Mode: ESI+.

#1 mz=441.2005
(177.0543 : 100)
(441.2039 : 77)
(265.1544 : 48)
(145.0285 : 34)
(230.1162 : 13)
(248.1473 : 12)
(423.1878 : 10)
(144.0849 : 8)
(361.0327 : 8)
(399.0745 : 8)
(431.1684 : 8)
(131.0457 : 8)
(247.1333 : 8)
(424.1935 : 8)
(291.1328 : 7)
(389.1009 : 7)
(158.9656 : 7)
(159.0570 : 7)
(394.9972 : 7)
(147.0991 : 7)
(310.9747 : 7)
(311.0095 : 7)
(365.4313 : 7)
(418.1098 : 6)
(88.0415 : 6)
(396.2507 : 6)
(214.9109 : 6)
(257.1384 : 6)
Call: Tentatively Diferuloyl putrescine, COc1cc(C=CC(=O)NCCCCNC(=O)C=Cc2ccc(O)c(OC)c2)ccc1O or a related isomer (C24H28N2O6, [M+H]+). (p = 0.68). RT = 3.5 min.
Peak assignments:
- 131.0457 C4H7N2O3+
- 145.0285 C9H5O2+
- 177.0543 C10H9O3+
- 230.1162 C14H16NO2+
- 247.1333 C15H19O3+
- 257.1384 C13H21O5+
- 265.1544 C14H21N2O3+
- 291.1328 C15H19N2O4+
- 441.2039 C24H29N2O6+ precursor
Ranked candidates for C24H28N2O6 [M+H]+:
- Diferuloyl putrescine, COc1cc(C=CC(=O)NCCCCNC(=O)C=Cc2ccc(O)c(OC)c2)ccc1O 34%
- COc1ccc(C=CC(=O)NCCCCNC(=O)C=Cc2ccc(OC)c(O)c2)cc1O 4%
- not listed 62%

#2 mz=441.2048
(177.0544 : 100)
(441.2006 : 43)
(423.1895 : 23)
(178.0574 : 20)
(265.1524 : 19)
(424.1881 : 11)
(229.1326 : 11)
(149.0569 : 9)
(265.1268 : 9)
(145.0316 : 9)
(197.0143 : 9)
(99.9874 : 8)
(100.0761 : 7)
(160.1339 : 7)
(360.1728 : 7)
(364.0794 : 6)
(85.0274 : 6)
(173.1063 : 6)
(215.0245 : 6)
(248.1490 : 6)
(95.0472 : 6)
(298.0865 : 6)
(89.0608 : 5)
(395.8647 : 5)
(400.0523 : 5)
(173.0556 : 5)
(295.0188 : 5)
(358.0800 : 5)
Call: Tentatively Diferuloyl putrescine, COc1cc(C=CC(=O)NCCCCNC(=O)C=Cc2ccc(O)c(OC)c2)ccc1O or a related isomer (C24H28N2O6, [M+H]+). (p = 0.64). RT = 3.5 min.
Peak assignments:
- 85.0274 C4H5O2+
- 100.0761 C5H10NO+
- 160.1339 C8H18NO2+
- 173.0556 C6H9N2O4+
- 173.1063 C11H13N2+
- 177.0544 C10H9O3+
- 229.1326 C14H17N2O+
- 248.1490 C11H22NO5+
- 423.1895 C24H27N2O5+ (H2O lost)
- 441.2006 C24H29N2O6+ precursor
Ranked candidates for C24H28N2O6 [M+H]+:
- Diferuloyl putrescine, COc1cc(C=CC(=O)NCCCCNC(=O)C=Cc2ccc(O)c(OC)c2)ccc1O 42%
- not listed 58%

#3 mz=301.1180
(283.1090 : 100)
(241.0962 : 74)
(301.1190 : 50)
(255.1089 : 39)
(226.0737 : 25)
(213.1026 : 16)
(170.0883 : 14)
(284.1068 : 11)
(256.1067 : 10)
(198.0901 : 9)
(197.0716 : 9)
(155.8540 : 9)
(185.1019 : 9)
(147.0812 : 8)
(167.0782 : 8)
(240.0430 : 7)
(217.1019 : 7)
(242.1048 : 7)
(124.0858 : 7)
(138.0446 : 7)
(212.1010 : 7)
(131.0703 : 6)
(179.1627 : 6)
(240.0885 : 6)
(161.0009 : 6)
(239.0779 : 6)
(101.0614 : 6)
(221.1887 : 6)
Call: Likely formula C16H16N2O4 ([M+H]+, ion C16H17N2O4+). (p = 0.80). RT = 3.5 min.
Peak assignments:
- 131.0703 C6H11O3+
- 147.0812 C10H11O+
- 197.0716 C12H9N2O+
- 198.0901 C13H12NO+
- 213.1026 C13H13N2O+ (C3H4O3 lost)
- 226.0737 C13H10N2O2+•
- 241.0962 C14H13N2O2+ (C2H4O2 lost)
- 283.1090 C16H15N2O3+ (H2O lost)
- 301.1190 C16H17N2O4+ precursor

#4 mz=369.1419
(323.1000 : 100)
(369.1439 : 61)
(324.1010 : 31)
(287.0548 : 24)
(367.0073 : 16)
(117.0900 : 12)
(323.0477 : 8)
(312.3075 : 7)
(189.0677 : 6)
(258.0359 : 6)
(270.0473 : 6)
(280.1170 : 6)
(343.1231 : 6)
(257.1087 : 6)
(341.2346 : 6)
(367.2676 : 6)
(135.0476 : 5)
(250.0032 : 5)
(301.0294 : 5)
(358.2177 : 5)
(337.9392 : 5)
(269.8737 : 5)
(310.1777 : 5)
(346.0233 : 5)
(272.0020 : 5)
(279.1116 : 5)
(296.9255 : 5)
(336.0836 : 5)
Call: Best ion formula, uncertain: C18H22N2NaO5+. Another ion of the same compound would help confirm this. (p = 0.74). RT = 3.5 min.
Peak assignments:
- 117.0900 C6H13O2+
- 258.0359 C11H9NNaO5+
- 323.1000 C16H16N2NaO4+ (C2H6O lost)
- 369.1439 C18H22N2NaO5+ precursor

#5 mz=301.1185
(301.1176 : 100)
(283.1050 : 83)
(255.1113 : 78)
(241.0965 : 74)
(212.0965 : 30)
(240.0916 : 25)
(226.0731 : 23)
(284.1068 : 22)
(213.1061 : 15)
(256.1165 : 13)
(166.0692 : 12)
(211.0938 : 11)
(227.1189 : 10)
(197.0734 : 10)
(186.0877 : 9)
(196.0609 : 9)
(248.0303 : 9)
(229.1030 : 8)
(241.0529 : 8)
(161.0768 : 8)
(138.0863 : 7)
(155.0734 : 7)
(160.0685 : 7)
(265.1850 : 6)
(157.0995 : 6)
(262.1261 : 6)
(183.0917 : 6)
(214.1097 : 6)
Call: Likely formula C16H16N2O4 ([M+H]+, ion C16H17N2O4+). RT = 3.5 min

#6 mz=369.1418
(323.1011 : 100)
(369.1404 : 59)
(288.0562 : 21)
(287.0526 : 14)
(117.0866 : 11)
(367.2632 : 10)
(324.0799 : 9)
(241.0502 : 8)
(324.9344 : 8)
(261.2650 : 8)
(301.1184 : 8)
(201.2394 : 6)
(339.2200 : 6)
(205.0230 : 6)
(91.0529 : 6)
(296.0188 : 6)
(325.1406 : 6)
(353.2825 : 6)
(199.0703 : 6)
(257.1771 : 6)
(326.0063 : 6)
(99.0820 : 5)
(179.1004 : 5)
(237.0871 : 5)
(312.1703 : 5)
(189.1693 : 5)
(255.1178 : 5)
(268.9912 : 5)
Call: Best ion formula, uncertain: C18H22N2NaO5+. Another ion of the same compound would help confirm this. (p = 0.78). RT = 3.6 min.
Peak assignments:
- 199.0703 C8H11N2O4+
- 241.0502 C14H9O4+
- 301.1184 C16H17N2O4+ (C2H5NaO lost)
- 323.1011 C16H16N2NaO4+ (C2H6O lost)
- 369.1404 C18H22N2NaO5+ precursor

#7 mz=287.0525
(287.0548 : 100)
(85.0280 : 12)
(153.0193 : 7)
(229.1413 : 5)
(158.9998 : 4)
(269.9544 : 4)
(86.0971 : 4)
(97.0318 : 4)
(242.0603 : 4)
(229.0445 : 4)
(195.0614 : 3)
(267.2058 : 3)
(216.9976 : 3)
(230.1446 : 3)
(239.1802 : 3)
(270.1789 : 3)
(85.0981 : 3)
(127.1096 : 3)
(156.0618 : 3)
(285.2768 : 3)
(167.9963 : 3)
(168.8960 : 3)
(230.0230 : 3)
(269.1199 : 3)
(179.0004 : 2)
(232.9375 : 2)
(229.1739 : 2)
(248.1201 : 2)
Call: Low-mass fragments fit 86.0971 C5H12N+, 85.0280 C4H5O2+. Often a marker: 86.0971 (leucine or isoleucine immonium); isomers are possible. RT = 3.6 min

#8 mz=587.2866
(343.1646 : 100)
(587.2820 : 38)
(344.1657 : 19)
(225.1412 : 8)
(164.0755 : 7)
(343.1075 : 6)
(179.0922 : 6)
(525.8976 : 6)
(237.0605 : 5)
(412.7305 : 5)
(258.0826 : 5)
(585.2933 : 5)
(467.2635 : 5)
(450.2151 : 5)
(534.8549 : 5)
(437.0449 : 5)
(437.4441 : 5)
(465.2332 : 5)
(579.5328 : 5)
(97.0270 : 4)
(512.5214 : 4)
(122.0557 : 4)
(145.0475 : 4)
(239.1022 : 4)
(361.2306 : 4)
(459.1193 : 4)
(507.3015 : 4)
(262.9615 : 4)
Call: Best ion formula, uncertain: C33H39N4O6+. (p = 0.77). RT = 3.6 min.
Peak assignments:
- 237.0605 C9H9N4O4+
- 239.1022 C11H15N2O4+
- 343.1075 C21H15N2O3+
- 343.1646 C19H23N2O4+
- 450.2151 C29H28N3O2+
- 467.2635 C26H35N4O4+
- 587.2820 C33H39N4O6+ precursor

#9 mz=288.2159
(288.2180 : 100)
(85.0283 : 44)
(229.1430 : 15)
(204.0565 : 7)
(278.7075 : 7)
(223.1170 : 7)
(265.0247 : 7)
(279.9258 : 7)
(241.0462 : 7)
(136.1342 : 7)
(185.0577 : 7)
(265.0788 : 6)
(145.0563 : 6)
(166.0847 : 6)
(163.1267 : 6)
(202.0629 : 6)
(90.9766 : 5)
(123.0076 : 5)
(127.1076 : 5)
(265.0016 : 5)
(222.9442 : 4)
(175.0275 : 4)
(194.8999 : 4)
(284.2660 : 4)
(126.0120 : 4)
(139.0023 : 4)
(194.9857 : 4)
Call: Composition C15H30NO4+; not identified further. A better scan would help confirm this. RT = 3.6 min

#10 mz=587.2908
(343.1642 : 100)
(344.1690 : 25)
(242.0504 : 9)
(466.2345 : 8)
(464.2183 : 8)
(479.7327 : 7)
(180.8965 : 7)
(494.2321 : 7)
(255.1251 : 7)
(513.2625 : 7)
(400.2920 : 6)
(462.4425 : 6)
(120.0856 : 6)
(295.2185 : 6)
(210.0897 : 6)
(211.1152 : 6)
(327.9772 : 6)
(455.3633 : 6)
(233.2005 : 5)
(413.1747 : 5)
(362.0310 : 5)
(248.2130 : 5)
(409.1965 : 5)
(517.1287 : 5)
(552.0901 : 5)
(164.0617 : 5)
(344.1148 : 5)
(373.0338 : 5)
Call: Likely formula C33H38N4O6 ([M+H]+, ion C33H39N4O6+). Likely class: Tetrapyrroles and derivatives. A better scan would help confirm this. (p = 0.88). RT = 3.6 min.
Peak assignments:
- 233.2005 C15H25N2+
- 343.1642 C19H23N2O4+
- 413.1747 C27H25O4+
- 464.2183 C26H30N3O5+
- 494.2321 C32H32NO4+ (CH7N3O2 lost)
Ranked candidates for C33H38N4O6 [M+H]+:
- C=CC1=C(C)C(Cc2[nH]c(C=C3N=C(CC4NC(=O)C(C)=C4C=C)C(C)=C3CCC(=O)O)c(CCC(=O)O)c2C)NC1=O (in silico) 11%
- not listed 89%

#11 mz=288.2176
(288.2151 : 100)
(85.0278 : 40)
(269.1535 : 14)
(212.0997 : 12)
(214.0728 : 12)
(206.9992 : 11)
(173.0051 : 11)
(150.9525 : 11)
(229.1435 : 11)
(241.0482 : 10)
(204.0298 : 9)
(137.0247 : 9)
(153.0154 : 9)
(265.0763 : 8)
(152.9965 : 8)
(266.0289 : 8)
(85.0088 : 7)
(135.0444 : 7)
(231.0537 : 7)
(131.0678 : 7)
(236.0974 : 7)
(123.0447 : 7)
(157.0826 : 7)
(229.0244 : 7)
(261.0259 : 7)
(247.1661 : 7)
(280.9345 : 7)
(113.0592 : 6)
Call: Composition C15H30NO4+; not identified further. RT = 3.6 min

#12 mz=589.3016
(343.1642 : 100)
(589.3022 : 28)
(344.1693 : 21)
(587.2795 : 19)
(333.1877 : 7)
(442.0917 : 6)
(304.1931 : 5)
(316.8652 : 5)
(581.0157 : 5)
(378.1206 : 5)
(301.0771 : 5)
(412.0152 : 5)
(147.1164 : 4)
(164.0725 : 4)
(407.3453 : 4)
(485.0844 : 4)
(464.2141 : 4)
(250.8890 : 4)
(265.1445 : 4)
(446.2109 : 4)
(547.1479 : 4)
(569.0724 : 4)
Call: Likely formula C33H40N4O6 ([M+H]+, ion C33H41N4O6+). (p = 0.74). RT = 3.7 min.
Peak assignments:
- 147.1164 C11H15+
- 343.1642 C19H23N2O4+
- 446.2109 C31H28NO2+
- 589.3022 C33H41N4O6+ precursor
Ranked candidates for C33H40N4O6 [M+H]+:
- C=CC1=C(C)C(CC2=NC(=Cc3[nH]c(CC4NC(=O)C(C)=C4CC)c(C)c3CCC(=O)O)C(CCC(=O)O)=C2C)NC1=O 39%
- C=CC1=C(C)C(=O)NC1CC1=NC(=Cc2[nH]c(CC3NC(=O)C(CC)=C3C)c(C)c2CCC(=O)O)C(CCC(=O)O)=C1C 8%
- not listed 53%

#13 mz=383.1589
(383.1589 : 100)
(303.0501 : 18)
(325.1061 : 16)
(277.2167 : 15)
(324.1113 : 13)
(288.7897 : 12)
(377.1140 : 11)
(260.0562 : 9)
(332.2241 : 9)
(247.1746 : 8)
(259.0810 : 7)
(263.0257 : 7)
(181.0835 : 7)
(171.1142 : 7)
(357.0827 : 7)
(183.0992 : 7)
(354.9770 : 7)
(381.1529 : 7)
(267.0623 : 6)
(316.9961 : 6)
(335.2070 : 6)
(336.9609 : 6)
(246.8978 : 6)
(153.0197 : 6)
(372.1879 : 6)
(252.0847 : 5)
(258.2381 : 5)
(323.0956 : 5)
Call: Composition C19H24N2NaO5+; not identified further. Another ion of the same compound would help confirm this. RT = 3.7 min

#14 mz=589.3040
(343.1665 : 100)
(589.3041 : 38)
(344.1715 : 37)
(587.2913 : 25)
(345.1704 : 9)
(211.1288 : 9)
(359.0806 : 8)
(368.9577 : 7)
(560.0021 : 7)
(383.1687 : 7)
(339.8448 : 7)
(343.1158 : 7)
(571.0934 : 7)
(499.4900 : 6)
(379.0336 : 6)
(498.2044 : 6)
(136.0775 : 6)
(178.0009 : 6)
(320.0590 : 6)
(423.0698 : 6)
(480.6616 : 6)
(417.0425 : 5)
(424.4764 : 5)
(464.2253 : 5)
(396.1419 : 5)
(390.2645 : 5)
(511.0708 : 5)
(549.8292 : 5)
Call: [M+H]+ of C33H40N4O6; best candidate, uncertain: C=CC1=C(C)C(CC2=NC(=Cc3[nH]c(CC4NC(=O)C(C)=C4CC)c(C)c3CCC(=O)O)C(CCC(=O)O)=C2C)NC1=O. Likely class: Tetrapyrroles and derivatives. (p = 0.68). RT = 3.7 min.
Peak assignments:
- 211.1288 C7H19N2O5+
- 343.1665 C19H23N2O4+
- 383.1687 C20H23N4O4+
- 390.2645 C23H36NO4+
- 589.3041 C33H41N4O6+ precursor
Ranked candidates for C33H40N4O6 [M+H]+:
- C=CC1=C(C)C(CC2=NC(=Cc3[nH]c(CC4NC(=O)C(C)=C4CC)c(C)c3CCC(=O)O)C(CCC(=O)O)=C2C)NC1=O 68%
- not listed 32%

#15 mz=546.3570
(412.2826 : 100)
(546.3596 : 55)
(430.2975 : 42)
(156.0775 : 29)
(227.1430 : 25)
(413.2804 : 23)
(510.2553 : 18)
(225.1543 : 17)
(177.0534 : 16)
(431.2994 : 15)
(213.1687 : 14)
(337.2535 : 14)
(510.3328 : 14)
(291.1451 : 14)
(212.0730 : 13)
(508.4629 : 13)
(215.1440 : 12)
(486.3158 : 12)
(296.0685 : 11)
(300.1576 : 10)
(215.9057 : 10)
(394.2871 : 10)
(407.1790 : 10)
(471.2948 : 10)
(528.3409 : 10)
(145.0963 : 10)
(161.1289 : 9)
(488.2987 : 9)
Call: Losses from the precursor: 2 H2O to 510.3328. Low-mass fragments fit 145.0963 C6H13N2O2+. RT = 3.7 min

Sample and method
Source: Homo sapiens
Acquired on: impact
Study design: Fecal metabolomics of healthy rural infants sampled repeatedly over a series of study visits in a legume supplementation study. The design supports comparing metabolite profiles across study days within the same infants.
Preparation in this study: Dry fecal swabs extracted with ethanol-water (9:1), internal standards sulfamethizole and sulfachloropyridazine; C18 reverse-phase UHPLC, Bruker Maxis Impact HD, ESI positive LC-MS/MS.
This injection: method: C18 reverse phase, ESI positive, Maxis Impact HD; extract: ethanol-water (9:1); clinical group: healthy; material: feces; time: day 24
Data set: Malawi Legume Study
Keywords: Stool, metabolomics
Repository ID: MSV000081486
